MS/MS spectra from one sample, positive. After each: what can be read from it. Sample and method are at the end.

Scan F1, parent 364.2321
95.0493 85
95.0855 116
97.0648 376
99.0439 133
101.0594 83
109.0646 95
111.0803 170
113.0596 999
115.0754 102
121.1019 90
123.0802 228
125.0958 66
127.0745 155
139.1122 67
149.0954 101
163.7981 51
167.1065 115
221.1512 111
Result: C17H34NO7+; most likely C17H30O7 as [M+NH4]+. No structure assigned. (p = 0.75). It comes off at 5.1 min.
Assigned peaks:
- m/z 95.0493 C6H7O+
- m/z 95.0855 C7H11+
- m/z 97.0648 C6H9O+
- m/z 99.0439 C5H7O2+
- m/z 101.0594 C5H9O2+
- m/z 109.0646 C7H9O+
- m/z 111.0803 C7H11O+
- m/z 113.0596 C6H9O2+
- m/z 115.0754 C6H11O2+
- m/z 121.1019 C9H13+
- m/z 123.0802 C8H11O+
- m/z 125.0958 C8H13O+
- m/z 127.0745 C7H11O2+
- m/z 139.1122 C9H15O+
- m/z 149.0954 C10H13O+
- m/z 167.1065 C10H15O2+

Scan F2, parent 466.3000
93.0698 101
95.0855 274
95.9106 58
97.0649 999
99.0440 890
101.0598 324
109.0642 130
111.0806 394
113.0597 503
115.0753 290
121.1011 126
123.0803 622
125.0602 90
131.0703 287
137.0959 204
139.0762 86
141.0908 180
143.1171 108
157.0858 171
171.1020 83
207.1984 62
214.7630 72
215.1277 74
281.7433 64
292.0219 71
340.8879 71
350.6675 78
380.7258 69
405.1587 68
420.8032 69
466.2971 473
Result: C22H44NO9+; most likely C22H40O9 as [M+NH4]+. No structure assigned. (p = 0.89). It comes off at 5.1 min.
Assigned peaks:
- m/z 93.0698 C7H9+
- m/z 95.0855 C7H11+
- m/z 97.0649 C6H9O+
- m/z 99.0440 C5H7O2+
- m/z 101.0598 C5H9O2+
- m/z 109.0642 C7H9O+
- m/z 111.0806 C7H11O+
- m/z 113.0597 C6H9O2+
- m/z 115.0753 C6H11O2+
- m/z 121.1011 C9H13+
- m/z 123.0803 C8H11O+
- m/z 125.0602 C7H9O2+
- m/z 131.0703 C6H11O3+
- m/z 137.0959 C9H13O+
- m/z 139.0762 C8H11O2+
- m/z 141.0908 C8H13O2+
- m/z 157.0858 C8H13O3+
- m/z 171.1020 C9H15O3+
- m/z 215.1277 C11H19O4+
- m/z 466.2971 C22H44NO9+ precursor

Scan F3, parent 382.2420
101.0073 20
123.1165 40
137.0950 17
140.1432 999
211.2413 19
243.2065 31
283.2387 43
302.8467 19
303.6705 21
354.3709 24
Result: Best ion formula, uncertain: C17H36NO8+. Another ion of the same compound would help confirm this. (p = 0.63). It comes off at 4.8 min.

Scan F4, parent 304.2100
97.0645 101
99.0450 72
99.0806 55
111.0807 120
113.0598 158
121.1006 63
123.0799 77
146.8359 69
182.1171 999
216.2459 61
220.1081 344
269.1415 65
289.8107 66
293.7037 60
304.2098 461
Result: Small ions: 121.1006 C9H13+, 99.0450 C5H7O2+. Ranked ion formulas (unconfirmed): C15H30NO5+ 0.17. It comes off at 5.3 min.

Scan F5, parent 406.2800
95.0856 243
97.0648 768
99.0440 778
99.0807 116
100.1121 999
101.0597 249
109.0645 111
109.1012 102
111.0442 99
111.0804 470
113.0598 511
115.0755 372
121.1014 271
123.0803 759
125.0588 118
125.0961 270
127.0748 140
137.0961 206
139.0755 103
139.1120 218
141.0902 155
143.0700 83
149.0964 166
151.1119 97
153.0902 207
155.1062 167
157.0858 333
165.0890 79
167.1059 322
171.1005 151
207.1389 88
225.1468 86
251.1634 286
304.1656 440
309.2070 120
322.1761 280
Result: Small ions: 149.0964 C10H13O+, 139.1120 C9H15O+, 121.1014 C9H13+, 109.1012 C8H13+, 100.1121 C6H14N+, 95.0856 C7H11+. Ranked ion formulas (unconfirmed): C20H40NO7+ 0.30. It comes off at 4.7 min.

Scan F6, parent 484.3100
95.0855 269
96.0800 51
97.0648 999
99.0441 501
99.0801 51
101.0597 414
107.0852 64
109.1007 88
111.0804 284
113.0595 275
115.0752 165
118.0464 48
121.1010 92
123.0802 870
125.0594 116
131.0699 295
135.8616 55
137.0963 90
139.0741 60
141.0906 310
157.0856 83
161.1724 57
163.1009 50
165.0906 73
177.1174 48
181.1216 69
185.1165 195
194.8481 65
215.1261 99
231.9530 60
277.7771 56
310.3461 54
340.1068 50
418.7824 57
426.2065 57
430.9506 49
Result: C22H46NO10+; most likely C22H42O10 as [M+NH4]+. No structure assigned. (p = 0.72). It comes off at 4.8 min.
Assigned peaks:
- m/z 95.0855 C7H11+
- m/z 97.0648 C6H9O+
- m/z 99.0441 C5H7O2+
- m/z 99.0801 C6H11O+
- m/z 101.0597 C5H9O2+
- m/z 107.0852 C8H11+
- m/z 109.1007 C8H13+
- m/z 111.0804 C7H11O+
- m/z 113.0595 C6H9O2+
- m/z 115.0752 C6H11O2+
- m/z 121.1010 C9H13+
- m/z 123.0802 C8H11O+
- m/z 125.0594 C7H9O2+
- m/z 131.0699 C6H11O3+
- m/z 137.0963 C9H13O+
- m/z 141.0906 C8H13O2+
- m/z 157.0856 C8H13O3+
- m/z 165.0906 C10H13O2+
- m/z 181.1216 C11H17O2+
- m/z 185.1165 C10H17O3+

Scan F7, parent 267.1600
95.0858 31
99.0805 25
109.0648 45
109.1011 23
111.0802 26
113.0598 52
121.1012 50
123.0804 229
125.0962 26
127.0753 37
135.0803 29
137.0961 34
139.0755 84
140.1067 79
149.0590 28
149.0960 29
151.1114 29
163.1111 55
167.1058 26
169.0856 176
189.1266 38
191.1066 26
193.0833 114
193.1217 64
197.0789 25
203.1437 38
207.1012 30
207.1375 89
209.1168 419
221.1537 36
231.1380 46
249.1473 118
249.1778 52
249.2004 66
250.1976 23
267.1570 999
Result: Small ions: 121.1012 C9H13+, 109.1011 C8H13+, 95.0858 C7H11+. It comes off at 5.0 min.

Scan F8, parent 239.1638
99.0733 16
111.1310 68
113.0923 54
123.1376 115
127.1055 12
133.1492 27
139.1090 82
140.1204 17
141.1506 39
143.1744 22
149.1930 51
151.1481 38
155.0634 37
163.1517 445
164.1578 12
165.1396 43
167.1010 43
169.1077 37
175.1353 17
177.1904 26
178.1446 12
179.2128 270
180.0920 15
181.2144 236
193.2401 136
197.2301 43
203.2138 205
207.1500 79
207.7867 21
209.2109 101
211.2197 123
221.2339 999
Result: Composition C14H23O3+; not identified further. A better scan would help confirm this. Some main peaks are unassigned, so the spectrum may be mixed. It comes off at 4.9 min.

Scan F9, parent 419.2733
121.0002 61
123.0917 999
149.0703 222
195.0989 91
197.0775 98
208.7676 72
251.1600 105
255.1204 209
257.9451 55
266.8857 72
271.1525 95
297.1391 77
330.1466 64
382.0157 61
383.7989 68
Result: Small ions: 123.0917 C7H11N2+. Ranked ion formulas (unconfirmed): C20H39N2O7+ 0.10. It comes off at 4.9 min.

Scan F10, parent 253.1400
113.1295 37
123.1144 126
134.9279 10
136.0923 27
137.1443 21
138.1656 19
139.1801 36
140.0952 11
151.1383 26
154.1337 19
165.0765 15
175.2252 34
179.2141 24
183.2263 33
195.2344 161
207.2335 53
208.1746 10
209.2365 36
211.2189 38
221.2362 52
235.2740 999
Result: Best ion formula, uncertain: C12H22NaO4+. A better scan would help confirm this. Some main peaks are unassigned, so the spectrum may be mixed. It comes off at 5.0 min.

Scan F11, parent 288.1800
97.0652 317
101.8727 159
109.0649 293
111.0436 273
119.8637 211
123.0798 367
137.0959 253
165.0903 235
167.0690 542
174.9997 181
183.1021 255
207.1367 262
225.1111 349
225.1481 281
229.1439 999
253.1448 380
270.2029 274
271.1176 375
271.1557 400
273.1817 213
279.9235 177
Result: Best ion formula, uncertain: C14H26NO5+. (p = 0.79). It comes off at 4.9 min.
Assigned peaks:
- m/z 97.0652 C6H9O+
- m/z 109.0649 C7H9O+
- m/z 111.0436 C6H7O2+
- m/z 123.0798 C8H11O+
- m/z 137.0959 C9H13O+
- m/z 183.1021 C10H15O3+
- m/z 207.1367 C13H19O2+ (CH7NO3 lost)
- m/z 225.1111 C12H17O4+ (C2H9NO lost)
- m/z 225.1481 C13H21O3+ (CH5NO2 lost)
- m/z 229.1439 C12H21O4+ (C2H5NO lost)
- m/z 253.1448 C14H21O4+ (H2O + NH3 lost)
- m/z 271.1557 C14H23O5+ (NH3 lost)

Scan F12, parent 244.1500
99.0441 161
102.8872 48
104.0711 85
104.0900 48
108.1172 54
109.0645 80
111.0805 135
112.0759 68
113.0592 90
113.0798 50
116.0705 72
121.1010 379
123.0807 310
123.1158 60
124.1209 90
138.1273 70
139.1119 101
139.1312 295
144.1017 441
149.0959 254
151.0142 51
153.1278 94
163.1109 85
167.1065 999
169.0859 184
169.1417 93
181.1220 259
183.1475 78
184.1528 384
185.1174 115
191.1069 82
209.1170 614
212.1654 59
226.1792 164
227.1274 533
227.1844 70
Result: Small ions: 153.1278 C10H17O+, 123.0807 C8H11O+. It comes off at 5.0 min.

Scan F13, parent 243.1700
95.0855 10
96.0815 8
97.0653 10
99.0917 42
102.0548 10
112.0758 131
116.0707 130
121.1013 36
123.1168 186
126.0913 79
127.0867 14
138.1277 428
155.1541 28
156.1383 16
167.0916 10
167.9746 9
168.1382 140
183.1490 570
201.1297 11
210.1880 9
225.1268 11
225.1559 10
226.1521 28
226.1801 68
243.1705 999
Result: C12H23N2O3+; most likely C12H22N2O3 as [M+H]+. No structure assigned. (p = 0.87). It comes off at 5.0 min.
Assigned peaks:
- m/z 99.0917 C5H11N2+
- m/z 112.0758 C6H10NO+
- m/z 116.0707 C5H10NO2+
- m/z 121.1013 C9H13+
- m/z 123.1168 C9H15+
- m/z 126.0913 C7H12NO+
- m/z 138.1277 C9H16N+
- m/z 155.1541 C9H19N2+ (C3H4O3 lost)
- m/z 168.1382 C10H18NO+ (C2H5NO2 lost)
- m/z 183.1490 C10H19N2O+ (C2H4O2 lost)
- m/z 243.1705 C12H23N2O3+ precursor

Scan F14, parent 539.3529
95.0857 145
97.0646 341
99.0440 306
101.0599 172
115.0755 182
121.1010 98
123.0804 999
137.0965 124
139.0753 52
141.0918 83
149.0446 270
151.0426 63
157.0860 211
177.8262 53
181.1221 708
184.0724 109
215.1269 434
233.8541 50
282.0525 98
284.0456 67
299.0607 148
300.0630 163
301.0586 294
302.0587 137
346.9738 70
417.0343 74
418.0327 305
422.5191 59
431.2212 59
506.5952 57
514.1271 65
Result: Small ions: 141.0918 C8H13O2+, 137.0965 C9H13O+, 121.1010 C9H13+, 95.0857 C7H11+. It comes off at 4.9 min.

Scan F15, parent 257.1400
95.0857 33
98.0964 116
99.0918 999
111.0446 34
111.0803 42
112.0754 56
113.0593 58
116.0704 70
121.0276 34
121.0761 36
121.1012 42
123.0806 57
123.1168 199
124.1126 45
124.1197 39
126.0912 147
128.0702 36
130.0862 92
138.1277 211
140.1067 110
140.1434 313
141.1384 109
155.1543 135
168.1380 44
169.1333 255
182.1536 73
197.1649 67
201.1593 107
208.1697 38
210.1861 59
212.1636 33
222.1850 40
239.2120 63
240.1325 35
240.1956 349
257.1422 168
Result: Small ions: 155.1543 C9H19N2+, 141.1384 C8H17N2+, 140.1434 C9H18N+, 138.1277 C9H16N+, 123.1168 C9H15+, 99.0918 C5H11N2+, 98.0964 C6H12N+. It comes off at 4.8 min.

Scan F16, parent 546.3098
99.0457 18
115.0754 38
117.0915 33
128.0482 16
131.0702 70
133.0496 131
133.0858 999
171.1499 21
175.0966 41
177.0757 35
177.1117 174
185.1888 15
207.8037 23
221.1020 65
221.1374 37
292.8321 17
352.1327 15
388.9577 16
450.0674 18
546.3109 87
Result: C23H48NO13+; most likely C23H44O13 as [M+NH4]+. No structure assigned. (p = 0.83). It comes off at 4.6 min.
Chance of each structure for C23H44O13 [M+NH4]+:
- 0.09 C=COCCOCCOCCOCCOCCOCCOCCOCCOCCOCCOC(=O)O (in silico)
- 0.04 O=CCOCCOCCOCCOCCOCCOCCOCCOCCOCCOCCC(=O)O
- 0.03 CC(=O)OCCOCCOCCOCCOCCOCCOCCOCCOCCOCCC(=O)O
- 0.03 C=COC(=O)OCCOCCOCCOCCOCCOCCOCCOCCOCCOCCO (in silico)
- 0.81 none of these
Assigned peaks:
- m/z 131.0702 C6H11O3+
- m/z 133.0496 C5H9O4+
- m/z 133.0858 C6H13O3+
- m/z 175.0966 C8H15O4+
- m/z 177.1117 C8H17O4+
- m/z 221.1020 C9H17O6+
- m/z 546.3109 C23H48NO13+ precursor

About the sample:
Source: Homo sapiens
Instrument: LTQ Orbitrap Velos
Study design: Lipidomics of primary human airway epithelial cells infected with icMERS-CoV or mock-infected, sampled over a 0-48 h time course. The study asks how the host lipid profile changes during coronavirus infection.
Treatment: mock infection
Method: lipidomics LC-MS/MS positive mode, HSS T3 column, LTQ Orbitrap Velos
Time: 0 h
Material: primary human airway epithelial cells
Project: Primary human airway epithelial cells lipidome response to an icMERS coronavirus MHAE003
